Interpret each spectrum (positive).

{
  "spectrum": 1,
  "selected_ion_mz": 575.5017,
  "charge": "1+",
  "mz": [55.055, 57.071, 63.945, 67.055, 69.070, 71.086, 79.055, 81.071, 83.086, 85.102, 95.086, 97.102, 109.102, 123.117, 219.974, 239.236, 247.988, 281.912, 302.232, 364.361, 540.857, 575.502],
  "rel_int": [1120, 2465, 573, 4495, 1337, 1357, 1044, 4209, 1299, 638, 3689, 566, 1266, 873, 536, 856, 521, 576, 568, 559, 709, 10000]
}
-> Tentative formulas, best first: C37H67O4+ (75% of fragment height). Top candidate: [M+H]+ of C37H66O4. Under C37H67O4+: fragments: 123.117 C9H15+, 109.102 C8H13+, 97.102 C7H13+, 95.086 C7H11+, 85.102 C6H13+, 83.086 C6H11+, 81.071 C6H9+, 79.055 C6H7+, 71.086 C5H11+, 69.070 C5H9+, 67.055 C5H7+, 57.071 C4H9+, 55.055 C4H7+. Retention time: 4.4 min.

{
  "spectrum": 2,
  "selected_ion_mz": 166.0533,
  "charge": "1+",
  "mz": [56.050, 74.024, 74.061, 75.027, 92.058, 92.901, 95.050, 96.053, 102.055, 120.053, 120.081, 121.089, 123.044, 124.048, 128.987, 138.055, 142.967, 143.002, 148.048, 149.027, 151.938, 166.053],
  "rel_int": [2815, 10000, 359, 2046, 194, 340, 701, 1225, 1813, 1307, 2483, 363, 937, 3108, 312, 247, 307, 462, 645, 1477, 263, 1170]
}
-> Likely Methionine sulfoxide, C[S+]([O-])CCC(N)C(=O)O (C5H11NO3S, [M+H]+). Likely class: Carboxylic acids and derivatives. This scan alone may not settle the call. Retention time: 0.4 min.
Possible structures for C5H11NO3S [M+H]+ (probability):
Methionine sulfoxide, C[S+]([O-])CCC(N)C(=O)O (0.81)
not listed (0.19)
Peaks:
166.053: precursor
149.027: C5H9O3S+ (NH3 lost)
102.055: C4H8NO2+ (*CCC(N)C(=O)O)
74.024: C2H4NO2+ (C3H8OS lost)
56.050: C3H6N+

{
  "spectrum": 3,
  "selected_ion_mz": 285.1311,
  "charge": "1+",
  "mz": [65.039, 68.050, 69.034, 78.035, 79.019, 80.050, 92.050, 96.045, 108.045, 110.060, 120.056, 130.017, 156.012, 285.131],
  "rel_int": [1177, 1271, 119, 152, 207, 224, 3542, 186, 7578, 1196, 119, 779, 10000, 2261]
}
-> Low-mass fragments fit 110.060 C6H8NO+, 108.045 C6H6NO+, 92.050 C6H6N+, 68.050 C4H6N+, 65.039 C5H5+. Retention time: 2.4 min.

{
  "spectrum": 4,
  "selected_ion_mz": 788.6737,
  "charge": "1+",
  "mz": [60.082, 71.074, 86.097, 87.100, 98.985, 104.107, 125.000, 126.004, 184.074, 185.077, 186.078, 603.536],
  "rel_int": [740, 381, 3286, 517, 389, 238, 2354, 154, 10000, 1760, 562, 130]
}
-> Low-mass fragments fit 86.097 C5H12N+, 60.082 C3H10N+. Retention time: 4.4 min.

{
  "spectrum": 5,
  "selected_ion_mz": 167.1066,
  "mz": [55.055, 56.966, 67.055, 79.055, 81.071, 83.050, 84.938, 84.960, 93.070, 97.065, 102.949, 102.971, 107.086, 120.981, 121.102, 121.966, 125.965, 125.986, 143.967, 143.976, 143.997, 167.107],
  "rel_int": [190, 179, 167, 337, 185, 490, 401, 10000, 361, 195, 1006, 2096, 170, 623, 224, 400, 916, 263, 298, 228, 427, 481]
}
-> The ion is C10H15O2+. This scan alone may not settle the call. Much of the strong signal is not assigned to this ion. Retention time: 0.2 min.

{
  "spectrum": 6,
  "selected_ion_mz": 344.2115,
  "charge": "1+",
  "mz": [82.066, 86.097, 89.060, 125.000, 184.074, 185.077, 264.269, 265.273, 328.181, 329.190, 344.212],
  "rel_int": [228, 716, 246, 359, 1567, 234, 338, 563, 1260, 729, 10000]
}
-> Low-mass fragments fit 89.060 C4H9O2+, 86.097 C5H12N+, 82.066 C5H8N+. Commonly read as 89.060 (polyethylene glycol unit), though other structures fit. Retention time: 5.4 min.

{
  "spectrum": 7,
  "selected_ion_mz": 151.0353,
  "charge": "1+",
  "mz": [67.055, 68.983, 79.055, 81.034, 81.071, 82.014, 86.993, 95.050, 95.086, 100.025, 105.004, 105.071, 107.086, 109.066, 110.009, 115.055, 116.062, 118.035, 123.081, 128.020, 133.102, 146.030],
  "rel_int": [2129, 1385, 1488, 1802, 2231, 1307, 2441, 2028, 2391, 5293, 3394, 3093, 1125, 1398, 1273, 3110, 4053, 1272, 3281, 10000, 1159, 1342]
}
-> Probably not a sample metabolite as such: magnesium adduct ion, MgC5H7N2O2+. This scan alone may not settle the call. Retention time: 2.3 min.

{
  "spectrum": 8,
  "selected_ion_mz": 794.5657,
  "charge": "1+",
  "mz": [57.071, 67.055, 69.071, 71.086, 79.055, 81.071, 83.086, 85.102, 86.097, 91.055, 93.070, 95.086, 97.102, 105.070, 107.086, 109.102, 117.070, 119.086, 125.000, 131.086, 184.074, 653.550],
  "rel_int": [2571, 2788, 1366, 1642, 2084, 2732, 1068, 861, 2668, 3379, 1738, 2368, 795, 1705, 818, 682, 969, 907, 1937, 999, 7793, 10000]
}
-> The ion is C45H81NO8P+. Likely class: Glycerophospholipids. Retention time: 3.7 min.
Peaks:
184.074: C5H15NO4P+
131.086: C10H11+
125.000: C2H6O4P+
119.086: C9H11+
117.070: C9H9+
109.102: C8H13+
107.086: C8H11+
105.070: C8H9+
97.102: C7H13+
95.086: C7H11+
93.070: C7H9+
91.055: C7H7+
86.097: C5H12N+
85.102: C6H13+
83.086: C6H11+
81.071: C6H9+
79.055: C6H7+
71.086: C5H11+
69.071: C5H9+
67.055: C5H7+
57.071: C4H9+

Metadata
Mass spectrometer: Q Exactive Plus
Run type: pooled QC
Method: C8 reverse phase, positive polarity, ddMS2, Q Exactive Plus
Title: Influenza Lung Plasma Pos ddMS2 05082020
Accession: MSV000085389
